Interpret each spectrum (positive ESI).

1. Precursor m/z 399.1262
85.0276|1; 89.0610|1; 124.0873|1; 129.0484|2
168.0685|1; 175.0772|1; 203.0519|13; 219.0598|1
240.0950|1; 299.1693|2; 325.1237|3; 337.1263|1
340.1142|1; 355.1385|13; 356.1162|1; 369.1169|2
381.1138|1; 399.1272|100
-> Best ion formula, uncertain: C16H24NaO10+. Energy setting: 4.

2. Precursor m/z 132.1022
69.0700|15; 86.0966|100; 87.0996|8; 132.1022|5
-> [M+H]+ of C6H13NO2; probably Isoleucine, CCC(C)C(N)C(=O)O or a near isomer. Likely class: Carboxylic acids and derivatives. Energy setting: 4.
Peaks: 69.0700 C5H9+ (CH5NO2 lost) | 86.0966 C5H12N+ (CH2O2 lost) | 132.1022 precursor
Ranked candidates for C6H13NO2 [M+H]+: Isoleucine, CCC(C)C(N)C(=O)O 83% | other 17%

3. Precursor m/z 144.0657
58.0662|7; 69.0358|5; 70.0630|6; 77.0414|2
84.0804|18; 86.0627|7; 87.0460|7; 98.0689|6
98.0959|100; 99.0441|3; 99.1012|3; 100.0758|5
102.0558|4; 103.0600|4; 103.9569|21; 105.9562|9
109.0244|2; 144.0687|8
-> Best ion formula, uncertain: C6H10NO3+. Possibly formed in the source. Energy setting: 4.

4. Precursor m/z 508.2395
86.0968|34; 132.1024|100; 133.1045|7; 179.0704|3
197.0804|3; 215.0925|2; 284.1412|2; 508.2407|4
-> Small ions: 132.1024 C6H14NO2+, 86.0968 C5H12N+. Commonly read as 86.0968 (leucine or isoleucine immonium), though other structures fit. Energy setting: 4.

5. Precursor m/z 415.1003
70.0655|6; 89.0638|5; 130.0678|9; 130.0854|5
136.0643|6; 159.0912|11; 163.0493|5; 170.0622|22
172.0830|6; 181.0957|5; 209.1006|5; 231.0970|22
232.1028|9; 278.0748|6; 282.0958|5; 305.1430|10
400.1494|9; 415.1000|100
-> Small ions: 70.0655 C4H8N+. Commonly read as 70.0655 (proline immonium), though other structures fit. Energy setting: 4.

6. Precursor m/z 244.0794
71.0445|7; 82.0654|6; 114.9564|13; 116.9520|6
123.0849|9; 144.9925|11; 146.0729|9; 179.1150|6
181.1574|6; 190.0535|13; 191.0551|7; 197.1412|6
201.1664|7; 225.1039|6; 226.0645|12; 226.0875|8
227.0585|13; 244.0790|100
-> Composition C8H15NNaO6+; not identified further. This scan alone may not settle the call. Energy setting: 4.

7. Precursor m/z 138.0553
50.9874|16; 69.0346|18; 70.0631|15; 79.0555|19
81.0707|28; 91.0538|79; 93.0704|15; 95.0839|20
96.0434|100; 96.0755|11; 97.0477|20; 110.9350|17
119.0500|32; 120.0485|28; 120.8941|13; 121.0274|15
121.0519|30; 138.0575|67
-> Small ions: 91.0538 C7H7+. Commonly read as 91.0538 (benzyl or tropylium), though other structures fit. Energy setting: 4.

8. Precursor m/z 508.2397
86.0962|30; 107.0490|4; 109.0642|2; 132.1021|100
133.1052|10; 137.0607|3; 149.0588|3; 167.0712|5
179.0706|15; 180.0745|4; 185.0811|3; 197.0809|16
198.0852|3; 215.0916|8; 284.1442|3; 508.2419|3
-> Small ions: 167.0712 C9H11O3+, 132.1021 C6H14NO2+, 86.0962 C5H12N+. Commonly read as 86.0962 (leucine or isoleucine immonium), though other structures fit. Energy setting: 4.

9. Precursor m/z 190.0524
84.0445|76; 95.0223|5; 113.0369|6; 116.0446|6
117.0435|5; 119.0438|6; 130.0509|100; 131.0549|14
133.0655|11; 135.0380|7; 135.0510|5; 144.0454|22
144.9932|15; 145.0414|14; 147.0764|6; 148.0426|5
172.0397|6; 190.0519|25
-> Small ions: 130.0509 C5H8NO3+, 84.0445 C4H6NO+. Commonly read as 84.0445 (glutamate or glutamine fragment), though other structures fit. Energy setting: 4.

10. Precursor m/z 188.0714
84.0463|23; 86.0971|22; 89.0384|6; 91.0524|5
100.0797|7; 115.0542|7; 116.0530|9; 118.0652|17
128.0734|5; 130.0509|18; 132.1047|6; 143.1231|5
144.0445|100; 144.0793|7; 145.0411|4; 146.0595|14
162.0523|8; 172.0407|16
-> Best ion formula, uncertain: C11H10NO2+. Energy setting: 4.
Peaks: 89.0384 C7H5+ (C4H5NO2 lost) | 115.0542 C9H7+ (C2H3NO2 lost) | 118.0652 C8H8N+ (C3H2O2 lost) | 144.0445 C9H6NO+ (C2H4O lost) | 146.0595 C9H8NO+ (C2H2O lost) | 172.0407 C10H6NO2+ (CH4 lost)

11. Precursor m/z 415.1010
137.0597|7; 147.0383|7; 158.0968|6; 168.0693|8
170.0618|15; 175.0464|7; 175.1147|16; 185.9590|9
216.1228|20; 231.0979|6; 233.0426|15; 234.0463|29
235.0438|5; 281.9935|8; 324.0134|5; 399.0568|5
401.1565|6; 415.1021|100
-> Small ions: 158.0968 C11H12N+. Energy setting: 4.

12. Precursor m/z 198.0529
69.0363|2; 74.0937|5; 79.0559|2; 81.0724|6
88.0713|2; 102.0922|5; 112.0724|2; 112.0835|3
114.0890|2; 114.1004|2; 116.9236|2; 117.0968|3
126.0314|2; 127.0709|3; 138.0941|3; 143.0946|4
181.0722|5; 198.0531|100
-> Composition C7H13KNO3+; not identified further. Another ion of the same compound would help confirm this. Energy setting: 4.

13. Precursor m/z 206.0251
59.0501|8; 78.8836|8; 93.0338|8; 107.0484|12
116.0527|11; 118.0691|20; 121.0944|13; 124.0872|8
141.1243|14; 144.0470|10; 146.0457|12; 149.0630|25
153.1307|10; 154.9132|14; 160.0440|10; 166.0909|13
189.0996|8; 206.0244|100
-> Unknown. Energy setting: 4.

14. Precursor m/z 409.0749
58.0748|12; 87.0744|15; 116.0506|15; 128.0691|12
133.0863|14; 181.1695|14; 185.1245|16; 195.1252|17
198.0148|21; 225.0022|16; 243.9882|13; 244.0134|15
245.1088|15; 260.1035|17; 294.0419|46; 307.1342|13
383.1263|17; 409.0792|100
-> Small ions: 133.0863 C6H13O3+. Commonly read as 133.0863 (polyethylene glycol unit), though other structures fit. Energy setting: 4.

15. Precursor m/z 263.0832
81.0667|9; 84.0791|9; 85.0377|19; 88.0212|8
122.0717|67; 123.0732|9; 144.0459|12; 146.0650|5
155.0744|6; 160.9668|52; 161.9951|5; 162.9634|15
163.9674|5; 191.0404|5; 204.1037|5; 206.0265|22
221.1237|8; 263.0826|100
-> Small ions: 122.0717 C6H8N3+. Energy setting: 4.

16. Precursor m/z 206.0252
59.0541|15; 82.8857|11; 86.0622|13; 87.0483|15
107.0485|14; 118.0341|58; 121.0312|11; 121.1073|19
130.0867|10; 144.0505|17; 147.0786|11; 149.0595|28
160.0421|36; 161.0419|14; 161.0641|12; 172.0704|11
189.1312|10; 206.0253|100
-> No confident match or formula. Energy setting: 4.

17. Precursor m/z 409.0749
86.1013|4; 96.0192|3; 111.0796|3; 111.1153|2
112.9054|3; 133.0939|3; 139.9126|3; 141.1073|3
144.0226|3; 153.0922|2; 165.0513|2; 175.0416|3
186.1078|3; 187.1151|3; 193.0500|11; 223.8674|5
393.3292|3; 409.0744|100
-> Small ions: 96.0192 C3H2N3O+. Energy setting: 4.

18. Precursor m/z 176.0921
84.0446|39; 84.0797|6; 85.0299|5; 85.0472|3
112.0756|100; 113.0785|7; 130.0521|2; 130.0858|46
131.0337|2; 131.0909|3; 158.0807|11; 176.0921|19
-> Best ion formula, uncertain: C7H14NO4+. The call may need more than this one scan. Energy setting: 4.
Peaks: 84.0446 C4H6NO+ (C3H8O3 lost) | 112.0756 C6H10NO+ (CH2O2 + H2O lost) | 130.0858 C6H12NO2+ (CH2O2 lost) | 158.0807 C7H12NO3+ (H2O lost) | 176.0921 precursor
Ranked candidates for C7H13NO4 [M+H]+: 2-(ethylamino)pentanedioic acid, CCNC(CCC(=O)O)C(=O)O 30% | other 70%

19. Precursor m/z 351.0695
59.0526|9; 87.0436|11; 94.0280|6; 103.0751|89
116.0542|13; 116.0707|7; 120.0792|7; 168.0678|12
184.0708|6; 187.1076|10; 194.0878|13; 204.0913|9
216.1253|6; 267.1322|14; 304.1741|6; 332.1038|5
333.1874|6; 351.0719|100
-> Small ions: 116.0707 C5H10NO2+, 87.0436 C4H7O2+. Energy setting: 4.

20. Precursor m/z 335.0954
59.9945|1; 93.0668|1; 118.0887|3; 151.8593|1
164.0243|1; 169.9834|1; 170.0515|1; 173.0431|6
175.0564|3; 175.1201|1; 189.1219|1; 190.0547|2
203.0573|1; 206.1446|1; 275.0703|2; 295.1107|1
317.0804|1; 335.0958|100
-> Best ion formula, uncertain: C11H20NaO10+. Energy setting: 4.

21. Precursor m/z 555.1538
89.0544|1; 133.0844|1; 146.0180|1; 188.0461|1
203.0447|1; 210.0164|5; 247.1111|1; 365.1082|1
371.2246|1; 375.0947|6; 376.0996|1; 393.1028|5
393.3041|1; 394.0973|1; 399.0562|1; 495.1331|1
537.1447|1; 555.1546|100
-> Mass differences fit H2O to 537.1447, C2H4O2 to 495.1331, C6H10O5 to 393.1028. Energy setting: 4.

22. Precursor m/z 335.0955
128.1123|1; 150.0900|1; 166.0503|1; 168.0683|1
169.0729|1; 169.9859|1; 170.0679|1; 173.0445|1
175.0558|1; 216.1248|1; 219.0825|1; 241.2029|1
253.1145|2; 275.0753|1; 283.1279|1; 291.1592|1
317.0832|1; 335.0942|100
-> Best ion formula, uncertain: C11H20NaO10+. This scan alone may not settle the call. Energy setting: 4.

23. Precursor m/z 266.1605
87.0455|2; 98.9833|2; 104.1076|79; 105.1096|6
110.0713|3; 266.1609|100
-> Tentatively C[N+](C)(C)CCOC1OC(CO)C(O)C(O)C1O or a related isomer (C11H24NO6, [M]+). Likely class: Organooxygen compounds. Energy setting: 4.
Peaks: 104.1076 C5H14NO+ (C6H10O5 lost) | 266.1609 precursor
Ranked candidates for C11H24NO6 [M]+: C[N+](C)(C)CCOC1OC(CO)C(O)C(O)C1O 51% | C[N+](C)(C)CCOCC1OC(O)C(O)C(O)C1O 7% | other 42%

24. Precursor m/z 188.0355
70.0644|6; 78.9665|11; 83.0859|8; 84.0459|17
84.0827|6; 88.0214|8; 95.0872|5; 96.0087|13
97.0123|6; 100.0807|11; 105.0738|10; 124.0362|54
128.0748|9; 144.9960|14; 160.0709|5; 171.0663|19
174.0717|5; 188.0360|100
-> Best ion formula, uncertain: C5H11NNaO3S+. Energy setting: 4.

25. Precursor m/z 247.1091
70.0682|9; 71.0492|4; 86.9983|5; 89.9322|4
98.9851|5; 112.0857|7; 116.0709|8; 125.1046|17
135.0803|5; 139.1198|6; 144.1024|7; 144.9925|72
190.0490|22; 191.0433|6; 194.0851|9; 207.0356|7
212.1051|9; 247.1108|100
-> Small ions: 71.0492 C4H7O+. Energy setting: 4.
